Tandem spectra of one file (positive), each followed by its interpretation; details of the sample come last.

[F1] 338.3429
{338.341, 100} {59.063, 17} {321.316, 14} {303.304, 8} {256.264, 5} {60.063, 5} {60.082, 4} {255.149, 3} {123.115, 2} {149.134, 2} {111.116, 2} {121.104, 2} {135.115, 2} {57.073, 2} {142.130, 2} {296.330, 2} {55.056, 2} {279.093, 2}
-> The ion is C22H44NO+. Observed at 200 s.

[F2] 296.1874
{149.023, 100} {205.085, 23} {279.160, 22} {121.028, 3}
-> [M+NH4]+ of C16H22O4; probably Dibutyl phthalate, CCCCOC(=O)c1ccccc1C(=O)OCCCC or a near isomer. Confidence 0.90. Observed at 203 s.
Fragment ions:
149.023 C8H5O3+
279.160 C16H23O4+
Ranked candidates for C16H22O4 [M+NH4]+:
0.45 Dibutyl phthalate, CCCCOC(=O)c1ccccc1C(=O)OCCCC
0.03 Diisobutyl phthalate, CC(C)COC(=O)c1ccccc1C(=O)OCC(C)C
0.52 other

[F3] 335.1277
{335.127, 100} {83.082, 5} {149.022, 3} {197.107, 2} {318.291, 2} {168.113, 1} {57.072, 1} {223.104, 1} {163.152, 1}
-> Best ion formula, uncertain: C19H20NaO4+. Another ion of the same compound would help confirm this. Observed at 203 s.

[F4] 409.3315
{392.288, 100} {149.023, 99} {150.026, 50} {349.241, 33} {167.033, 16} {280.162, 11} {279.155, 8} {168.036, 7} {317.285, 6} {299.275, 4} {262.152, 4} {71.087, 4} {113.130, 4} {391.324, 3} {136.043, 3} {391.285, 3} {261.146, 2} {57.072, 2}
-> Best ion formula, uncertain: C25H45O4+. Another ion of the same compound would help confirm this. Observed at 207 s.

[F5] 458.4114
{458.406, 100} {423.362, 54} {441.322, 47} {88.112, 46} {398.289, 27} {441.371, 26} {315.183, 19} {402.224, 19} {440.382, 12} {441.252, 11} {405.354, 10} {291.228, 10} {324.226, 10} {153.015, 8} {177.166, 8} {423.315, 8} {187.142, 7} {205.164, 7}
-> Small ions: 88.112 C5H14N+. Formula: undetermined. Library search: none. Observed at 224 s.

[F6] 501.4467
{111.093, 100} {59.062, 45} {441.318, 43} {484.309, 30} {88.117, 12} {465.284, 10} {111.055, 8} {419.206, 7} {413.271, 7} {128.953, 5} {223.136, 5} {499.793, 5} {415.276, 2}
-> Small ions: 111.093 C6H11N2+, 111.055 C5H7N2O+. Formula: undetermined. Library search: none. Observed at 238 s.

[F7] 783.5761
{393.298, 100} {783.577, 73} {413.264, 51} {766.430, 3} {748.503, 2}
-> Ion C46H80NaO8+, likely [M+Na]+ of C46H80O8; structure open. A better scan would help confirm this. Confidence 0.77. Observed at 238 s.
Fragment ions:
413.264 C24H38NaO4+
783.577 C46H80NaO8+ precursor

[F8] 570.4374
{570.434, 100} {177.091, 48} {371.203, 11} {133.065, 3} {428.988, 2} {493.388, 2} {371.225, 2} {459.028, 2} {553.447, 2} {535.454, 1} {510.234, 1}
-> Formula candidates: C32H60NO7+ (score 0.36, explains 65%). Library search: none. Observed at 243 s.

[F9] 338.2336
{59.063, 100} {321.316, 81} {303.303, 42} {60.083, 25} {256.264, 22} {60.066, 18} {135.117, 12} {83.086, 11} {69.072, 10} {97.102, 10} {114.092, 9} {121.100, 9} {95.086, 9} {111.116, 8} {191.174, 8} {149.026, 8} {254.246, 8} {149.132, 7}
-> Small ions: 149.132 C11H17+, 135.117 C10H15+, 114.092 C6H12NO+, 111.116 C8H15+, 97.102 C7H13+, 95.086 C7H11+, 83.086 C6H11+. Formula: undetermined. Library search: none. Observed at 261 s.

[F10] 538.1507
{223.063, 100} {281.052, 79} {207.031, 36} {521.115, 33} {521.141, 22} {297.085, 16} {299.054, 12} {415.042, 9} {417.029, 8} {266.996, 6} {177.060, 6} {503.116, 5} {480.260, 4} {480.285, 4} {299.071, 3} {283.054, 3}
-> Reads as siloxane background ion. Confidence 0.95. Observed at 264 s.

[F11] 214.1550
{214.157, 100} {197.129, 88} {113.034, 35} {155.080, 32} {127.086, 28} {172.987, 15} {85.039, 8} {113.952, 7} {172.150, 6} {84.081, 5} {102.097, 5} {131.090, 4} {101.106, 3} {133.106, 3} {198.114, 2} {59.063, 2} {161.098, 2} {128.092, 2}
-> Best ion formula, uncertain: C10H20N3O2+. Another ion of the same compound would help confirm this. Confidence 0.67. Observed at 268 s.
Fragment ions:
84.081 C5H10N+
85.039 C3H5N2O+
113.034 C4H5N2O2+
127.086 C6H11N2O+
197.129 C10H17N2O2+
214.157 C10H20N3O2+ precursor

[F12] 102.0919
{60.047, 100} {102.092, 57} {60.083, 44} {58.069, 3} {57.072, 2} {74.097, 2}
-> Best ion formula, uncertain: C5H12NO+. Observed at 273 s.

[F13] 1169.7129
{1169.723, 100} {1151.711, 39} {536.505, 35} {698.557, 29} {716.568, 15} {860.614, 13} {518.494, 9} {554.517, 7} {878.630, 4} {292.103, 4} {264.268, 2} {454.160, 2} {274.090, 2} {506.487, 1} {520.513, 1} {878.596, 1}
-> Ion C57H105N2O22+, likely [M+H]+ of C57H104N2O22; structure open. Class: Sphingolipids. Confidence 0.82. Observed at 285 s.
Fragment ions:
264.268 C18H34N+
274.090 C11H16NO7+
292.103 C11H18NO8+
454.160 C35H20N+
518.494 C34H64NO2+
698.557 C40H76NO8+
716.568 C40H78NO9+
860.614 C46H86NO13+
878.630 C50H88NO11+
1151.711 C57H103N2O21+
1169.723 C57H105N2O22+ precursor
Ranked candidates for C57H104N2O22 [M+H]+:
0.13 GM3 t18:0/16:1, CCCCCCCCCC=CCCCCC(=O)NC(COC1OC(CO)C(OC2OC(CO)C(O)C(OC3(C(=O)O)CC(O)C(NC(C)=O)C(C(O)C(O)CO)O3)C2O)C(O)C1O)C(O)C(O)CCCCCCCCCCCCCC
0.03 CCCCCCCCCCCCCC=CC(O)C(COC1OC(CO)C(OC2OC(CO)C(O)C(OC3(C(=O)O)CC(O)C(NC(C)=O)C(C(O)C(O)CO)O3)C2O)C(O)C1O)NC(=O)C(O)CCCCCCCCCCCCCC (in silico)
0.84 other

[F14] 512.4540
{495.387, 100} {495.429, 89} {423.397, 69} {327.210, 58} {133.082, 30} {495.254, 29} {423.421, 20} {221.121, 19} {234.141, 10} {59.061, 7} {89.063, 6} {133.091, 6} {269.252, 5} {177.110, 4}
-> Losses from the precursor: NH3 to 495.429. Small ions: 59.061 C2H7N2+. Formula: undetermined. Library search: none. Observed at 302 s.

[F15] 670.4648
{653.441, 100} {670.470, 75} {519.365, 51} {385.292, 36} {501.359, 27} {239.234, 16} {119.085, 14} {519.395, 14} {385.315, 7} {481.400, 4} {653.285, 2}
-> Best ion formula, uncertain: C40H64NO7+. Confidence 0.62. Observed at 306 s.
Fragment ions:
119.085 C9H11+
385.292 C22H41O5+
501.359 C31H49O5+
519.365 C31H51O6+
519.395 C39H51+
653.441 C40H61O7+
670.470 C40H64NO7+ precursor

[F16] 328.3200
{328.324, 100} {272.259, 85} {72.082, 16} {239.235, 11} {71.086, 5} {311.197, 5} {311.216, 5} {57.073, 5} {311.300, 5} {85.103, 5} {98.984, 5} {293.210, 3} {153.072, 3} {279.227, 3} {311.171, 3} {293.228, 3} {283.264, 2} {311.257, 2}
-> Small ions: 72.082 C4H10N+, 71.086 C5H11+. Formula candidates: C20H42NO2+ (score 0.42, explains 39%). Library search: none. Observed at 309 s.

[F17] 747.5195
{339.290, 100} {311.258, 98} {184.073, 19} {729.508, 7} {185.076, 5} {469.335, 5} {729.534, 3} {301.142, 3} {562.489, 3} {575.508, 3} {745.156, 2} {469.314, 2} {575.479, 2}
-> Ion C40H76O10P+, likely [M+H]+ of C40H75O10P; structure open. Class: Glycerophospholipids. A better scan would help confirm this. Confidence 0.89. Observed at 311 s.
Fragment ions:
184.073 C9H12O4+•
311.258 C19H35O3+
339.290 C21H39O3+
729.508 C40H74O9P+

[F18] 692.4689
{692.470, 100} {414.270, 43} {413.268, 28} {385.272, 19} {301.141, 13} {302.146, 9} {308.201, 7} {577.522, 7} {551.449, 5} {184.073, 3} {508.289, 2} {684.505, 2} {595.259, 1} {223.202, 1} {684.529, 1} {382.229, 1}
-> Best ion formula, uncertain: C39H67NO7P+. Confidence 0.45. Observed at 312 s.
Fragment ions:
184.073 C5H15NO4P+
301.141 C11H26O7P+
308.201 C21H26NO+
551.449 C37H59O3+
692.470 C39H67NO7P+ precursor

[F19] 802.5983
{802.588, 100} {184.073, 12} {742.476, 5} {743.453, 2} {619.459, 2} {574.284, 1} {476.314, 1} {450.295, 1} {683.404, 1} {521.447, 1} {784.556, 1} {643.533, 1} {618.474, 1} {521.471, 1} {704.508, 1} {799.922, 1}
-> Best ion formula, uncertain: C44H85NO9P+. Confidence 0.64. Observed at 321 s.
Fragment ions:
184.073 C5H15NO4P+
450.295 C22H45NO6P+
476.314 C24H47NO6P+
521.471 C30H66O4P+
643.533 C41H71O5+
802.588 C44H85NO9P+ precursor

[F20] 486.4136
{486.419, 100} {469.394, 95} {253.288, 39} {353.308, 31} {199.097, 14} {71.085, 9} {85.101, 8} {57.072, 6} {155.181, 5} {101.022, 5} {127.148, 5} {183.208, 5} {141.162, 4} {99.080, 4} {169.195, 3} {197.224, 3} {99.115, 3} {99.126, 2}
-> The ion is C28H56NO5+. Observed at 339 s.

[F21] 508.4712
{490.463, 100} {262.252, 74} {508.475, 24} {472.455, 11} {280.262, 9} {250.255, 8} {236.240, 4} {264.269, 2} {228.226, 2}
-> Tentatively the lipid Cer 32:2;O2 (C32H61NO3, [M+H]+). Confidence 0.67. Observed at 339 s.
Fragment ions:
250.255 C17H32N+
262.252 C18H32N+
280.262 C18H34NO+
472.455 C32H58NO+
490.463 C32H60NO2+
508.475 C32H62NO3+ precursor

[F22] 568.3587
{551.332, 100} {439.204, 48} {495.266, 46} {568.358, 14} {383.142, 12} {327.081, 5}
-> Ion C34H51NO4P+, likely [M+NH4]+ of C34H47O4P; structure open. Confidence 0.90. Observed at 339 s.
Fragment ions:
383.142 C22H24O4P+
439.204 C26H32O4P+
495.266 C30H40O4P+
551.332 C34H48O4P+
568.358 C34H51NO4P+ precursor
Ranked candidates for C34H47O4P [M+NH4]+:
0.22 bis(2,4-ditert-butylphenyl) phenyl phosphate, CC(C)(C)c1ccc(OP(=O)(Oc2ccccc2)Oc2ccc(C(C)(C)C)cc2C(C)(C)C)c(C(C)(C)C)c1
0.12 CC(C)(C)c1ccc(OP(=O)(Oc2ccc(C(C)(C)C)cc2)Oc2ccc(C(C)(C)C)cc2C(C)(C)C)cc1 (in silico)
0.66 other

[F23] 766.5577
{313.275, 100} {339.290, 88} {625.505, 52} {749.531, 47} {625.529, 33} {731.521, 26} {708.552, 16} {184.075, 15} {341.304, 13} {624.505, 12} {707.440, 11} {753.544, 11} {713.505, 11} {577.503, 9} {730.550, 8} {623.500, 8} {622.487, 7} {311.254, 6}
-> Ion C40H81NO10P+, likely [M+NH4]+ of C40H77O10P; structure open. A better scan would help confirm this. Confidence 0.82. Observed at 340 s.
Fragment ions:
184.075 C12H10NO+
313.275 C19H37O3+
339.290 C21H39O3+
341.304 C21H41O3+
577.503 C33H69O7+
623.500 C34H72O7P+
625.505 C37H69O7+
625.529 C38H74O4P+
708.552 C38H79NO8P+
731.521 C40H76O9P+
749.531 C40H78O10P+

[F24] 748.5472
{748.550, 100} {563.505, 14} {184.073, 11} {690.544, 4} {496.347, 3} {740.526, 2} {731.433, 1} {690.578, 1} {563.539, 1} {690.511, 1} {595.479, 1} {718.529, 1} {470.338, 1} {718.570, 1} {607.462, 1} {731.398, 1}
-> Formula candidates: C40H79NO9P+ (score 0.49, explains 72%). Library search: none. Observed at 342 s.

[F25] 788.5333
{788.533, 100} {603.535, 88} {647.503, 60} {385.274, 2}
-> Best ion formula, uncertain: C42H77NO10P+. What was isolated is the M+2 isotope of that ion. Confidence 0.66. Observed at 358 s.

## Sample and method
Species: Homo sapiens
Dose: 200 µM oleate for 24 h
Genotype: PNPLA3 I148M variant overexpression
Treatment: BSA-oleate
Medium: delipidated serum DMEM
Strain: HuH-7_Lok
Material: HuH-7_Lok liver cell line cells
Dataset: Metabolomics Workbench ST000679 - GNPS - Functional genomics study on Non Alcoholic fatty liver disease (NAFLD) - part II
Keywords: Metabolomics Workbench, ST000679, MS analysis
Accession: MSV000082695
